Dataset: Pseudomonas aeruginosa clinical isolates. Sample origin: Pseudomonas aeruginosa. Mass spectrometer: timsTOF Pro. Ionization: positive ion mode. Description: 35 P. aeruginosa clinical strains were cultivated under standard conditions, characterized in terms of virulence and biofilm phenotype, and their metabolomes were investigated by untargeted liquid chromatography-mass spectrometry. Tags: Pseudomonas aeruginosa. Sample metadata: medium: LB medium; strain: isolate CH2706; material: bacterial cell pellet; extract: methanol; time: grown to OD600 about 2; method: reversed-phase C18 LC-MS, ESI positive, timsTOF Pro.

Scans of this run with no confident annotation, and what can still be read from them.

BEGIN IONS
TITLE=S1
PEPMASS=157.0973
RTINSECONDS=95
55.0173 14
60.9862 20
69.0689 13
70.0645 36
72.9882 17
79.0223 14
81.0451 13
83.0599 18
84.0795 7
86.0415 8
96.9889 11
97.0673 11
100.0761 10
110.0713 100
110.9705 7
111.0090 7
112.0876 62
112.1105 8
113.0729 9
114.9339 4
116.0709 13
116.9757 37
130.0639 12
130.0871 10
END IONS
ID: Ion formula probably C7H13N2O2+.

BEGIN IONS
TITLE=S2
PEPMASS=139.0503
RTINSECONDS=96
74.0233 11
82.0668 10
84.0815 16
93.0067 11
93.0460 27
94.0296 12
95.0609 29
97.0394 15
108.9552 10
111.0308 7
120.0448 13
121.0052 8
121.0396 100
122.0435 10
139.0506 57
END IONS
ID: Likely Urocanic acid, O=C(O)C=Cc1cnc[nH]1 (C6H6N2O2, [M+H]+). Likely class: Azoles. A better scan would help confirm this. Estimated probability 0.75.
Structure candidates for C6H6N2O2 [M+H]+, most likely first: Urocanic acid, O=C(O)C=Cc1cnc[nH]1 75%; other 25%
Fragment ions: 74.0233: C2H4NO2+; 94.0296: C5H4NO+; 95.0609: C5H7N2+; 97.0394: C4H5N2O+; 121.0396: C6H5N2O+; 139.0506: precursor

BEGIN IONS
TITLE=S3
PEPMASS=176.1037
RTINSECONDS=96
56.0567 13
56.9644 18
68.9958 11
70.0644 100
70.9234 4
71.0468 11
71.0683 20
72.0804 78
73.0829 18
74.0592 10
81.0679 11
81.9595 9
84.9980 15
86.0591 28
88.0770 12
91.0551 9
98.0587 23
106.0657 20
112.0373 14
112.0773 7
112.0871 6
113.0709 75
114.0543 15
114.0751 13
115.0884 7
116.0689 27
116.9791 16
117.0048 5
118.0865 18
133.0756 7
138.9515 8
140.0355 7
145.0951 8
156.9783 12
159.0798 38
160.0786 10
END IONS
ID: The ion is C6H14N3O3+. A better scan would help confirm this.

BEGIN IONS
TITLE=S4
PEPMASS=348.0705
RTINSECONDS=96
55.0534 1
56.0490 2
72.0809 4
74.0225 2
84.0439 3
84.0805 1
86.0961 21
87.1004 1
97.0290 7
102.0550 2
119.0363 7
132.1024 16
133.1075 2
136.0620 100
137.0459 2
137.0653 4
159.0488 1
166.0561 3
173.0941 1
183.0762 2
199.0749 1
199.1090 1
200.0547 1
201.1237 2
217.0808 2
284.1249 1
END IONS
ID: [M+H]+ of C10H14N5O7P; probably adenosine 5'-monophosphate, Nc1ncnc2c1ncn2C1OC(COP(=O)(O)O)C(O)C1O or a near isomer. Estimated probability 0.86.
Structure candidates for C10H14N5O7P [M+H]+, most likely first: adenosine 5'-monophosphate, Nc1ncnc2c1ncn2C1OC(COP(=O)(O)O)C(O)C1O 27%; 2'-Adenylic acid, Nc1ncnc2c1ncn2C1OC(CO)C(O)C1OP(=O)(O)O 10%; 3'-AMP, Nc1ncnc2c1ncn2C1OC(CO)C(OP(=O)(O)O)C1O 4%; Alpha-adenosine monophosphate, Nc1ncnc2ncn(C3OC(COP(=O)(O)O)C(O)C3O)c12 3%; other 56%
Fragment ions: 72.0809: C4H10N+; 86.0961: C5H12N+; 97.0290: C5H5O2+; 136.0620: C5H6N5+

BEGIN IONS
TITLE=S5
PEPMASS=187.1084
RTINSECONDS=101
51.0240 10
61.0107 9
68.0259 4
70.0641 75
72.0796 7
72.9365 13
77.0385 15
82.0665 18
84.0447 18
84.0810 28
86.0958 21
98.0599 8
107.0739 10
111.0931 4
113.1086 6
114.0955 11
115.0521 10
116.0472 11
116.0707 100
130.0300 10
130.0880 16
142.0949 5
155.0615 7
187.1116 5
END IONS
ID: C8H15N2O3+; most likely C8H14N2O3 as [M+H]+. No structure assigned. A better scan would help confirm this. Estimated probability 0.90.
Structure candidates for C8H14N2O3 [M+H]+, most likely first: Alanyl-proline, CC(N)C(=O)N1CCCC1C(=O)O 42%; other 58%
Fragment ions: 77.0385: C6H5+; 84.0447: C4H6NO+; 84.0810: C5H10N+; 86.0958: C5H12N+; 98.0599: C5H8NO+; 107.0739: C7H9N+•; 116.0707: C5H10NO2+

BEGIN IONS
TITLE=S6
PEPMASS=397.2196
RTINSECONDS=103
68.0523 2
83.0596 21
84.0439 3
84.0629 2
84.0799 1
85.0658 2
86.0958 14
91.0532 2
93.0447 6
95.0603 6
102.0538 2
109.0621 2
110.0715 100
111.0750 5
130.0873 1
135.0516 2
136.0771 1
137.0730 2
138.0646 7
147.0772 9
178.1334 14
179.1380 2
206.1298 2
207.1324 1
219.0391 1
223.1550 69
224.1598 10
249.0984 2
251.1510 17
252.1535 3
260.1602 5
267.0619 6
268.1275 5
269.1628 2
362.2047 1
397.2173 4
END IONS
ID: [M+H]+ of C17H28N6O5; a weak lead is CCC(C)C(NC(=O)C(N)Cc1cnc[nH]1)C(=O)NC(CCC(N)=O)C(=O)O or something close to it. Estimated probability 0.52.
Structure candidates for C17H28N6O5 [M+H]+, most likely first: CCC(C)C(NC(=O)C(N)Cc1cnc[nH]1)C(=O)NC(CCC(N)=O)C(=O)O 18%; CC(C)CC(NC(=O)C(N)Cc1cnc[nH]1)C(=O)NC(CCC(N)=O)C(=O)O 10%; other 72%
Fragment ions: 83.0596: C4H7N2+; 86.0958: C5H12N+; 93.0447: C5H5N2+; 95.0603: C5H7N2+; 110.0715: C5H8N3+; 147.0772: C5H11N2O3+; 178.1334: C10H16N3+; 251.1510: C12H19N4O2+; 260.1602: C11H22N3O4+; 397.2173: precursor

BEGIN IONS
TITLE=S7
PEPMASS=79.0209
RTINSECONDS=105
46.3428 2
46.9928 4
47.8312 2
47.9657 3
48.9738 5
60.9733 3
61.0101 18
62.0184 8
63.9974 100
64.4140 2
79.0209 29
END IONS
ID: Likely Dimethyl sulfoxide, C[S+](C)[O-] (C2H6OS, [M+H]+). Estimated probability 0.78.
Structure candidates for C2H6OS [M+H]+, most likely first: Dimethyl sulfoxide, C[S+](C)[O-] 78%; other 22%
Fragment ions: 48.9738: HOS+; 61.0101: C2H5S+; 79.0209: precursor

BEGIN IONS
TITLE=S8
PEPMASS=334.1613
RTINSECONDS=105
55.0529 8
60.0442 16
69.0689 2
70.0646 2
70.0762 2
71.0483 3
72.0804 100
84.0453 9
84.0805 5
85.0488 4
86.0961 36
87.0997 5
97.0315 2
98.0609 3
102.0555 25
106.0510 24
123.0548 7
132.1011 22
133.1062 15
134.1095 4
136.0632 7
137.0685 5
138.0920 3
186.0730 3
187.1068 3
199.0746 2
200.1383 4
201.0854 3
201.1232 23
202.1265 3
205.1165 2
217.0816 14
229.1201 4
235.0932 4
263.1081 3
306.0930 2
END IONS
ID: [M+H]+ of C13H23N3O7; a weak lead is Val-Glu-Ser, CC(C)C(N)C(=O)NC(CCC(=O)O)C(=O)NC(CO)C(=O)O or something close to it. Estimated probability 0.70.
Structure candidates for C13H23N3O7 [M+H]+, most likely first: Val-Glu-Ser, CC(C)C(N)C(=O)NC(CCC(=O)O)C(=O)NC(CO)C(=O)O 70%; other 30%
Fragment ions: 60.0442: C2H6NO+; 72.0804: C4H10N+; 84.0453: C4H6NO+; 84.0805: C5H10N+; 86.0961: C5H12N+; 102.0555: C4H8NO2+; 106.0510: C3H8NO3+; 123.0548: C6H7N2O+; 132.1011: C6H14NO2+; 201.1232: C9H17N2O3+; 217.0816: C8H13N2O5+; 235.0932: C8H15N2O6+

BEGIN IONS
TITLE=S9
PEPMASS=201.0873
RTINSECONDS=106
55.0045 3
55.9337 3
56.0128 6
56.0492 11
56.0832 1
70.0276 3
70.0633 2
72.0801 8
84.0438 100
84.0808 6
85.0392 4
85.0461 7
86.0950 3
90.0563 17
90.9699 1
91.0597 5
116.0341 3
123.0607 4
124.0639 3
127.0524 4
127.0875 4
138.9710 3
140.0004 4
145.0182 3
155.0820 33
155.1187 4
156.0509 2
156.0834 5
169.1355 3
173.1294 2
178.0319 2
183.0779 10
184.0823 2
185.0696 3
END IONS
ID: C8H13N2O4+; most likely C8H12N2O4 as [M+H]+. No structure assigned. Likely class: Carboxylic acids and derivatives. A better scan would help confirm this. Estimated probability 0.76.
Fragment ions: 56.0128: C2H2NO+; 56.0492: C3H6N+; 72.0801: C4H10N+; 84.0438: C4H6NO+; 84.0808: C5H10N+; 127.0875: C6H11N2O+; 155.0820: C7H11N2O2+

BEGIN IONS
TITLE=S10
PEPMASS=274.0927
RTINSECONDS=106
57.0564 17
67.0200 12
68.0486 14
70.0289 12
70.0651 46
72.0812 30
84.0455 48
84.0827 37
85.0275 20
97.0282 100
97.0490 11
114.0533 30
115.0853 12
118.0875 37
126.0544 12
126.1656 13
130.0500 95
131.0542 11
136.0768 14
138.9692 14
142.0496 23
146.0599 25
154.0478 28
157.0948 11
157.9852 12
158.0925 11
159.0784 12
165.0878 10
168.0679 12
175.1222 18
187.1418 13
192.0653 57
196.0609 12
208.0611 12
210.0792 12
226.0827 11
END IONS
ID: Ion formula probably C11H16NO7+. Estimated probability 0.59.
Fragment ions: 68.0486: C4H6N+; 70.0289: C3H4NO+; 70.0651: C4H8N+; 72.0812: C4H10N+; 97.0282: C5H5O2+; 126.0544: C6H8NO2+; 130.0500: C5H8NO3+; 136.0768: C8H10NO+; 142.0496: C6H8NO3+; 146.0599: C9H8NO+; 192.0653: C10H10NO3+; 196.0609: C9H10NO4+; 208.0611: C10H10NO4+

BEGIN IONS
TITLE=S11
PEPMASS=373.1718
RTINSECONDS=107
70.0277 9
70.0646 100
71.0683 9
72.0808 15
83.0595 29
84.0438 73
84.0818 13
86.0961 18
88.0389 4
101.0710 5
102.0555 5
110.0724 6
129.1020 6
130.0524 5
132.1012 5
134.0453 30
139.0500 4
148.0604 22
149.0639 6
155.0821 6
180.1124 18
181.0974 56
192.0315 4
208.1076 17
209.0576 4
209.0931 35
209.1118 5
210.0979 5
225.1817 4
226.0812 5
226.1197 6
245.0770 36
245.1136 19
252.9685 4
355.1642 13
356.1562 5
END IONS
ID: [M+H]+ of C15H24N4O7; a weak lead is Gln-Pro-Glu, NC(=O)CCC(N)C(=O)N1CCCC1C(=O)NC(CCC(=O)O)C(=O)O or something close to it. Estimated probability 0.51.
Structure candidates for C15H24N4O7 [M+H]+, most likely first: Gln-Pro-Glu, NC(=O)CCC(N)C(=O)N1CCCC1C(=O)NC(CCC(=O)O)C(=O)O 37%; other 63%
Fragment ions: 70.0646: C4H8N+; 72.0808: C4H10N+; 83.0595: C4H7N2+; 84.0438: C4H6NO+; 84.0818: C5H10N+; 86.0961: C5H12N+; 88.0389: C3H6NO2+; 101.0710: C4H9N2O+; 102.0555: C4H8NO2+; 129.1020: C6H13N2O+; 132.1012: C6H14NO2+; 134.0453: C4H8NO4+; 148.0604: C5H10NO4+; 155.0821: C7H11N2O2+; 180.1124: C9H14N3O+; 181.0974: C9H13N2O2+; 208.1076: C10H14N3O2+; 209.0931: C10H13N2O3+; 226.1197: C10H16N3O3+; 245.0770: C9H13N2O6+; 245.1136: C10H17N2O5+

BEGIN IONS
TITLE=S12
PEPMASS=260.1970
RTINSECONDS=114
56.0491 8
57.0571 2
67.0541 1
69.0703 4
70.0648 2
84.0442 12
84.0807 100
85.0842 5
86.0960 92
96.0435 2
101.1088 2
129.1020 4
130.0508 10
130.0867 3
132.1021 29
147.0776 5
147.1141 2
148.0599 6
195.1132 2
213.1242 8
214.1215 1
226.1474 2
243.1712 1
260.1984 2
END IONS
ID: [M+H]+ of C12H25N3O3; probably H-Lys-Leu-OH, CC(C)CC(NC(=O)C(N)CCCCN)C(=O)O or a near isomer. Likely class: Carboxylic acids and derivatives. Estimated probability 0.72.
Structure candidates for C12H25N3O3 [M+H]+, most likely first: Lysyl-Isoleucine, CCC(C)C(NC(=O)C(N)CCCCN)C(=O)O 9%; isoleucyl-lysine, CCC(C)C(N)C(=O)NC(CCCCN)C(=O)O 5%; H-Lys-Leu-OH, CC(C)CC(NC(=O)C(N)CCCCN)C(=O)O 5%; 6-amino-2-(2-aminohexanoylamino)hexanoic acid, CCCCC(N)C(=O)NC(CCCCN)C(=O)O 3%; other 78%
Fragment ions: 56.0491: C3H6N+; 84.0442: C4H6NO+; 84.0807: C5H10N+; 86.0960: C5H12N+; 130.0508: C5H8NO3+; 132.1021: C6H14NO2+; 147.0776: C5H11N2O3+; 260.1984: precursor

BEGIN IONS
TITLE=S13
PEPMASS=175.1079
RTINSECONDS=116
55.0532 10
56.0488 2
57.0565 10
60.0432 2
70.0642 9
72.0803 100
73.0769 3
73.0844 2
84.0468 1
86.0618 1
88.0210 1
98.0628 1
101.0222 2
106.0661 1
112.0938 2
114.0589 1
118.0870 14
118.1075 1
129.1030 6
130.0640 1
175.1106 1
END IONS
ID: [M+H]+ of C7H14N2O3; probably Gly-Val, CC(C)C(NC(=O)CN)C(=O)O or a near isomer. A better scan would help confirm this. Estimated probability 0.75.
Structure candidates for C7H14N2O3 [M+H]+, most likely first: Gly-Val, CC(C)C(NC(=O)CN)C(=O)O 75%; other 25%
Fragment ions: 72.0803: C4H10N+; 118.0870: C5H12NO2+; 129.1030: C6H13N2O+

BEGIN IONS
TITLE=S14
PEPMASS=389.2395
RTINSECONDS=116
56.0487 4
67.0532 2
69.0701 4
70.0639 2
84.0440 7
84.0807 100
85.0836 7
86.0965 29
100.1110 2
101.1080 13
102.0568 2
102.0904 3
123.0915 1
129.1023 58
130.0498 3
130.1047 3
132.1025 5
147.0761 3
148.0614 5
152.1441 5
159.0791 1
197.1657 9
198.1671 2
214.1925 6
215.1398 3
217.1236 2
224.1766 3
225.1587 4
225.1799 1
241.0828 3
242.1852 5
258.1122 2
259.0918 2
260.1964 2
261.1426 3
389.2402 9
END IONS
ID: [M+H]+ of C17H32N4O6; a weak lead is Lys-Ile-Glu, CCC(C)C(NC(=O)C(N)CCCCN)C(=O)NC(CCC(=O)O)C(=O)O or something close to it. Likely class: Polypeptides. Estimated probability 0.51.
Structure candidates for C17H32N4O6 [M+H]+, most likely first: Lys-Ile-Glu, CCC(C)C(NC(=O)C(N)CCCCN)C(=O)NC(CCC(=O)O)C(=O)O 29%; Lys-Leu-Glu, CC(C)CC(NC(=O)C(N)CCCCN)C(=O)NC(CCC(=O)O)C(=O)O 9%; other 62%
Fragment ions: 56.0487: C3H6N+; 84.0440: C4H6NO+; 84.0807: C5H10N+; 86.0965: C5H12N+; 101.1080: C5H13N2+; 129.1023: C6H13N2O+; 132.1025: C6H14NO2+; 148.0614: C5H10NO4+; 152.1441: C10H18N+; 197.1657: C11H21N2O+; 214.1925: C11H24N3O+; 389.2402: precursor

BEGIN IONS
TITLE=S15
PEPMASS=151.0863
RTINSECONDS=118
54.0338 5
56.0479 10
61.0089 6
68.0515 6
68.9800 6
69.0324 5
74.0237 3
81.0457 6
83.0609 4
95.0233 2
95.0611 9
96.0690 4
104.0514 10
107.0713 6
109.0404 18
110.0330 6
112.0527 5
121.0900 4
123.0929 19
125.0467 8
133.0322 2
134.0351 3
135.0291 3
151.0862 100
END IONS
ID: The ion is C8H11N2O+. A better scan would help confirm this.

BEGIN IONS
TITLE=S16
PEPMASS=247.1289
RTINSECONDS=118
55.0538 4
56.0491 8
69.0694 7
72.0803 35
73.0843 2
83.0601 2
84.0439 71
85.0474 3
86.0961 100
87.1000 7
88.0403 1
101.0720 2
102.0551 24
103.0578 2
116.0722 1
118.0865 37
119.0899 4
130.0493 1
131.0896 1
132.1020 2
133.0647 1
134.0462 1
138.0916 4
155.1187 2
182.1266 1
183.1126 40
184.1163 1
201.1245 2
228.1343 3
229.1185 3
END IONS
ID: [M+H]+ of C10H18N2O5; a weak lead is H-glu-val-oh, CC(C)C(NC(=O)C(N)CCC(=O)O)C(=O)O or something close to it. Estimated probability 0.51.
Structure candidates for C10H18N2O5 [M+H]+, most likely first: H-glu-val-oh, CC(C)C(NC(=O)C(N)CCC(=O)O)C(=O)O 42%; gamma-glutamylvaline, CC(C)C(NC(=O)CCC(N)C(=O)O)C(=O)O 5%; other 53%
Fragment ions: 56.0491: C3H6N+; 69.0694: C5H9+; 72.0803: C4H10N+; 84.0439: C4H6NO+; 86.0961: C5H12N+; 102.0551: C4H8NO2+; 118.0865: C5H12NO2+; 138.0916: C8H12NO+; 183.1126: C9H15N2O2+
